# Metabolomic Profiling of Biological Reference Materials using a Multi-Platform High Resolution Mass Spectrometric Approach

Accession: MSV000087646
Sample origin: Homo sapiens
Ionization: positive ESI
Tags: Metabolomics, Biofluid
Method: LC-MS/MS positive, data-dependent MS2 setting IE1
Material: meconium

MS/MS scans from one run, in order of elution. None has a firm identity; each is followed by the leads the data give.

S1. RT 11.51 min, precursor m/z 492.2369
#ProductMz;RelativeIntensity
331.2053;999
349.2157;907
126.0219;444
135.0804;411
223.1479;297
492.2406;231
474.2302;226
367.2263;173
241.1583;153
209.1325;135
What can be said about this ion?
Candidate ion formulas, none certain: C21H38N3O8S+, score 0.74. The first would be C21H37N3O8S as [M+H]+. Assuming C21H38N3O8S+: peaks explained: 367.2263 C16H35N2O5S+, 349.2157 C16H33N2O4S+, 331.2053 C16H31N2O3S+, 241.1583 C17H21O+, 135.0804 C9H11O+, 126.0219 C2H8NO3S+. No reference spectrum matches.

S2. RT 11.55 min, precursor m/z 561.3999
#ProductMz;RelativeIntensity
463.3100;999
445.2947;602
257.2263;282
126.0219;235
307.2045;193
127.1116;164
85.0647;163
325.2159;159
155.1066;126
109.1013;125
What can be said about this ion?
By mass alone: 155.1066 C9H15O2+, 127.1116 C8H15O+, 109.1013 C8H13+, 85.0647 C5H9O+. No formula scored well. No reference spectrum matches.

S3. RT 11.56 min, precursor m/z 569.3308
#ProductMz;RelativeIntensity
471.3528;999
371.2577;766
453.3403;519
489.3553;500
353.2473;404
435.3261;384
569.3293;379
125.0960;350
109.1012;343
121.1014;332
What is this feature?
By mass alone: 125.0960 C8H13O+, 121.1014 C9H13+, 109.1012 C8H13+. No formula scored well. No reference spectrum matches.

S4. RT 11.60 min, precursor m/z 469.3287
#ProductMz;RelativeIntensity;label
312.2038;999;
451.3245;909;
133.1011;679;C10H13+
109.1012;676;C8H13+
121.1011;658;C9H13+
137.0961;651;C9H13O+
107.0856;589;C8H11+
127.1116;564;C8H15O+
147.1169;550;C11H15+
125.0962;526;C8H13O+
Annotation?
Tentative composition C30H45O4+. This scan alone may not settle the call.

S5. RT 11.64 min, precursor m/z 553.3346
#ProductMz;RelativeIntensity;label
535.3502;999;
109.1012;851;C8H13+
121.1011;646;C9H13+
517.3321;629;
123.0801;624;C8H11O+
271.2053;595;C19H27O+
107.0856;578;C8H11+
125.0960;574;C8H13O+
473.3254;555;C29H45O5+ (loss of CH4O4)
135.1168;536;C10H15+
Which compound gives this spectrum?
Tentative composition C30H49O9+. This scan alone may not settle the call.

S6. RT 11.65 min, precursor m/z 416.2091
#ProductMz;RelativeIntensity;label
209.1535;999;C13H21O2+
81.0699;601;C6H9+
95.0855;566;C7H11+
253.1587;529;C18H21O+
173.1323;307;C13H17+
133.1012;262;C10H13+
130.0500;251;C5H8NO3+
277.2161;234;C18H29O2+
191.1432;221;C13H19O+
149.1324;219;C11H17+
Which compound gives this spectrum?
Tentative composition C20H34NO6S+. This ion alone may not settle the call.

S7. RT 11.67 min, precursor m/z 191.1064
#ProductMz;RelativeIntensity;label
191.1065;999;C12H15O2+ (precursor)
131.0855;229;C10H11+ (loss of C2H4O2)
173.1327;211;
145.1013;200;C11H13+ (loss of CH2O2)
173.0962;178;C12H13O+ (loss of H2O)
163.1115;125;C11H15O+ (loss of CO)
135.1168;90;C10H15+ (loss of C2O2)
121.1012;87;C9H13+ (loss of C3H2O2)
93.0698;84;C7H9+ (loss of C5H6O2)
107.0857;74;C8H11+ (loss of C4H4O2)
Which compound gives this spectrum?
Likely formula C12H14O2 ([M+H]+, ion C12H15O2+).
Structure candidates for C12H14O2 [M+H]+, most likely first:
- Ligustilide, CCCC=C1OC(=O)C2=C1CCC=C2, p=23%
- not listed, p=77%

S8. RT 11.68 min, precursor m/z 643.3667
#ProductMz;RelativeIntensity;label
431.3155;999;C27H43O4+
289.2160;309;C19H29O2+
271.2058;287;C19H27O+
413.3050;282;C27H41O3+
367.2993;233;C26H39O+
395.2937;213;
253.1954;189;C19H25+
327.2328;141;C22H31O2+
204.0868;87;
287.2010;86;C19H27O2+
Identity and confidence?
Likely formula C33H54O12 ([M+H]+, ion C33H55O12+). Class: Steroids and steroid derivatives.

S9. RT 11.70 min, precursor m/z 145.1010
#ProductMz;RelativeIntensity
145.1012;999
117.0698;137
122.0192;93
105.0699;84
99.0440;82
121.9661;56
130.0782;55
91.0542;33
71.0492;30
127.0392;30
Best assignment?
Tentative composition C11H13+. Possibly formed in the source.

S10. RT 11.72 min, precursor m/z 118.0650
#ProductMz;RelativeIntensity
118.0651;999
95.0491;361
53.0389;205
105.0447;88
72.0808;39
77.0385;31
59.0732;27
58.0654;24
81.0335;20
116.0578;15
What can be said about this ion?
Composition C8H8N+; not identified further.

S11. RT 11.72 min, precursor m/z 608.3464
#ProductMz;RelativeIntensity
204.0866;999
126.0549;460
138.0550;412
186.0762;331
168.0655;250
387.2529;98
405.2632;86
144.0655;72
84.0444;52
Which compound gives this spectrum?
By mass alone: 168.0655 C8H10NO3+, 144.0655 C6H10NO3+, 138.0550 C7H8NO2+, 126.0549 C6H8NO2+, 84.0444 C4H6NO+. No formula scored well. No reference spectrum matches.

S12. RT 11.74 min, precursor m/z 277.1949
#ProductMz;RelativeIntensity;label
277.1947;999;C21H25+ (precursor)
235.1480;122;C18H19+ (loss of C3H6)
221.1326;107;C17H17+ (loss of C4H8)
207.1176;59;C16H15+ (loss of C5H10)
81.0701;56;C6H9+
95.0855;52;C7H11+
249.1641;48;C19H21+ (loss of C2H4)
195.1166;48;C15H15+ (loss of C6H10)
121.1006;42;C9H13+
259.1334;41;
What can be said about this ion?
Tentative composition C21H25+.

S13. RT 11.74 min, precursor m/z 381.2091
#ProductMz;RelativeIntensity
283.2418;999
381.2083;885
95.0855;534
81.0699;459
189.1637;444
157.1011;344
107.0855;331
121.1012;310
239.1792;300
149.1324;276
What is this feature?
By mass alone: 157.1011 C12H13+, 149.1324 C11H17+, 121.1012 C9H13+, 107.0855 C8H11+, 95.0855 C7H11+, 81.0699 C6H9+. No formula scored well. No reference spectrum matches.

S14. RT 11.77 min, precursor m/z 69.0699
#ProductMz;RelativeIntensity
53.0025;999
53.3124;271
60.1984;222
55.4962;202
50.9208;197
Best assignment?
Tentative composition C5H9+. Possibly formed in the source.

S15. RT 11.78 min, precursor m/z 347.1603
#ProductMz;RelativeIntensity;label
297.1233;999;C17H17N2O3+ (loss of CH6O2)
255.1126;936;C15H15N2O2+ (loss of C3H8O3)
329.1466;160;
315.1340;139;C17H19N2O4+ (loss of CH4O)
347.1600;103;C18H23N2O5+ (precursor)
269.1282;90;C16H17N2O2+ (loss of C2H6O3)
287.1024;59;C15H15N2O4+ (loss of C3H8O)
244.1365;48;
329.2058;47;
311.2002;45;
Identity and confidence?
Likely formula C18H22N2O5 ([M+H]+, ion C18H23N2O5+).

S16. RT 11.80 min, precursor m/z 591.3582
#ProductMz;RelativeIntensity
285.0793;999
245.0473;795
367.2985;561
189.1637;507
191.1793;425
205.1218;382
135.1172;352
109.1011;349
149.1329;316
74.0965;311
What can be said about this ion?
By mass alone: 149.1329 C11H17+, 135.1172 C10H15+, 109.1011 C8H13+, 74.0965 C4H12N+. No formula scored well. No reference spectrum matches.

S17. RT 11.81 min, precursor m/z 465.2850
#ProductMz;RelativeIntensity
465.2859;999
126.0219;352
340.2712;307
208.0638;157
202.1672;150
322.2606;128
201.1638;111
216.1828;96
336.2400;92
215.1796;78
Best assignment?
No formula scored well. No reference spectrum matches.

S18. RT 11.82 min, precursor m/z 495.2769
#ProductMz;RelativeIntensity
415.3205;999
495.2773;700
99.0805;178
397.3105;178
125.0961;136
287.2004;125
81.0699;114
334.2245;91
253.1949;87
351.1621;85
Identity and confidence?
Neutral losses: SO3 to 415.3205. By mass alone: 125.0961 C8H13O+, 99.0805 C6H11O+, 81.0699 C6H9+. Candidate ion formulas, none certain: C27H43O6S+, score 0.25. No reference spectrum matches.

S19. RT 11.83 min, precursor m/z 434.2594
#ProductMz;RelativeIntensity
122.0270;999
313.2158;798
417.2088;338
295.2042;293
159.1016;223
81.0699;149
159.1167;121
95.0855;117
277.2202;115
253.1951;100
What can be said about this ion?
By mass alone: 159.1167 C12H15+, 159.1016 C8H15O3+, 95.0855 C7H11+, 81.0699 C6H9+. No formula scored well. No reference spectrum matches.

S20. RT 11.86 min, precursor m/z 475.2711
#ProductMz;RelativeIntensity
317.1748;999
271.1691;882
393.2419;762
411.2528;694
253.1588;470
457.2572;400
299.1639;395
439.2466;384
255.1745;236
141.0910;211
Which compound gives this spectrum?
By mass alone: 141.0910 C8H13O2+. No formula scored well. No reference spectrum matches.

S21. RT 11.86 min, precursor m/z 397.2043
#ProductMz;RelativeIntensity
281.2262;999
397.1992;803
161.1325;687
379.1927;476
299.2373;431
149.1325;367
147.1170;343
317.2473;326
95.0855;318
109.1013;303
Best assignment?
Neutral losses: SO3 to 317.2473. Candidate ion formulas, none certain: C21H33O5S+, score 0.86; C24H30ClN2O+, score 0.11. Assuming C21H33O5S+: main product ions: 379.1927 C21H31O4S+, 317.2473 C21H33O2+, 299.2373 C21H31O+, 161.1325 C12H17+, 149.1325 C11H17+, 147.1170 C11H15+, 109.1013 C8H13+, 95.0855 C7H11+. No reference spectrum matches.

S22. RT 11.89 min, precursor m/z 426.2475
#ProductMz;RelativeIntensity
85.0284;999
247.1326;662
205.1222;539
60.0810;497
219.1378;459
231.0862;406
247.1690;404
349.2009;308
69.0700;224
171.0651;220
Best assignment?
Candidate ion formulas, none certain: C22H36NO7+, score 0.52. Assuming C22H36NO7+: fragment formulas: 349.2009 C20H29O5+, 247.1690 C16H23O2+, 247.1326 C15H19O3+, 231.0862 C10H15O6+, 219.1378 C14H19O2+, 205.1222 C13H17O2+, 171.0651 C8H11O4+, 85.0284 C4H5O2+, 69.0700 C5H9+. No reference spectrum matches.

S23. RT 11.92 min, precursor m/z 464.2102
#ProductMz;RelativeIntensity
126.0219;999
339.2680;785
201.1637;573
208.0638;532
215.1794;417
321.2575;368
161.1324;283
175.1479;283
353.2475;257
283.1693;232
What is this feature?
By mass alone: 161.1324 C12H17+. No formula scored well. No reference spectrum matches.

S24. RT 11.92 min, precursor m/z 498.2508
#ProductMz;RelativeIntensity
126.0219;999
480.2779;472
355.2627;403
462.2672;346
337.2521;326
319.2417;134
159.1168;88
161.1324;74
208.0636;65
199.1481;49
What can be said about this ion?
By mass alone: 161.1324 C12H17+, 159.1168 C12H15+. No formula scored well. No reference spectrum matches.

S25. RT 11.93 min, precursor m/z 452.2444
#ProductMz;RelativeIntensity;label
138.0220;999;C3H8NO3S+
315.2318;312;C21H31O2+
297.2213;227;C21H29O+
452.2472;163;C24H38NO5S+ (precursor)
279.2104;110;C21H27+
120.9954;86;C3H5O3S+
161.1325;68;C12H17+
88.0393;66;C3H6NO2+
295.2042;57;
410.1996;46;C21H32NO5S+ (loss of C3H6)
What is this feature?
Tentative composition C24H38NO5S+. This scan alone may not settle the call.

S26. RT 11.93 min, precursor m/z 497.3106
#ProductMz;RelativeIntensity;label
299.2369;999;C21H31O+
281.2261;696;
81.0699;394;C6H9+
126.0219;336;
85.0648;231;C5H9O+
317.2471;192;C21H33O2+
479.2723;184;
336.2391;169;
417.3361;157;
255.2104;155;C19H27+
What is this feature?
Likely formula C27H44O8 ([M+H]+, ion C27H45O8+).

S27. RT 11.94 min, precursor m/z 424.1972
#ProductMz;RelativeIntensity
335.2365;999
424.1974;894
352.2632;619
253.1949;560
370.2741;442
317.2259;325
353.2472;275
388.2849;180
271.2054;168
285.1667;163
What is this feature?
No formula scored well. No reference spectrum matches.

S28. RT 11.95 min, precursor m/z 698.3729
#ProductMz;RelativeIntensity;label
138.0550;999;C7H8NO2+
168.0655;868;C8H10NO3+
204.0866;563;C8H14NO5+
366.1392;451;C14H24NO10+
186.0762;197;C8H12NO4+
600.3499;121;C31H52O11+•
126.0549;92;C6H8NO2+
What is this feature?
Tentative composition C35H56NO13+.

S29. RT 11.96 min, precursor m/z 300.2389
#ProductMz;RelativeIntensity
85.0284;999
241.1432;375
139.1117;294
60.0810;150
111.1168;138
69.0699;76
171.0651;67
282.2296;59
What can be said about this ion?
By mass alone: 85.0284 C4H5O2+, 69.0699 C5H9+, 60.0810 C3H10N+. No formula scored well. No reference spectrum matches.

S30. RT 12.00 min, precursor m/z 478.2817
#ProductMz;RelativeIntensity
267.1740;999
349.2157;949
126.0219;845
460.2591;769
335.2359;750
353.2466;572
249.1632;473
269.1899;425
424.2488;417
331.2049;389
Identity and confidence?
No formula scored well. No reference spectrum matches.

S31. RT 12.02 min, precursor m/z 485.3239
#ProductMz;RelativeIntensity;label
387.2525;999;C24H35O4+ (loss of C6H10O)
467.3214;450;
149.0961;338;C10H13O+
137.0960;330;C9H13O+
107.0855;287;C8H11+
449.3077;287;
109.1012;281;C8H13+
121.1012;279;C9H13+
123.0803;279;C8H11O+
125.0962;272;C8H13O+
Annotation?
Tentative composition C30H45O5+. Possibly formed in the source.

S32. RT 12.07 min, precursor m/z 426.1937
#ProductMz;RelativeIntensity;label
165.0910;999;C10H13O2+
301.1796;531;C19H25O3+
283.1691;245;C19H23O2+
426.1939;243;C21H32NO6S+ (precursor)
385.1675;219;C19H29O6S+ (loss of C2H3N)
203.1065;182;C13H15O2+
346.2089;146;
85.0284;132;C4H5O2+
126.0220;121;C2H8NO3S+
208.0638;102;C7H14NO4S+
What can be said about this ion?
Likely formula C21H31NO6S ([M+H]+, ion C21H32NO6S+).

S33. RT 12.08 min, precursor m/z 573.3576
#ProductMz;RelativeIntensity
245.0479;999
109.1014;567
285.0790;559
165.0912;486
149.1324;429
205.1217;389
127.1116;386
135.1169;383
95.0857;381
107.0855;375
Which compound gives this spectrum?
By mass alone: 165.0912 C10H13O2+, 149.1324 C11H17+, 135.1169 C10H15+, 127.1116 C8H15O+, 109.1014 C8H13+, 107.0855 C8H11+, 95.0857 C7H11+. No formula scored well. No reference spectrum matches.

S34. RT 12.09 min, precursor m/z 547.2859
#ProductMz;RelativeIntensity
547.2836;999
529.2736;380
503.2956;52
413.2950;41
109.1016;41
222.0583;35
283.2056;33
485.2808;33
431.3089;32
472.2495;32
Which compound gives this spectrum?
Neutral losses: CO2 to 503.2956. By mass alone: 109.1016 C8H13+. No formula scored well. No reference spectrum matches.
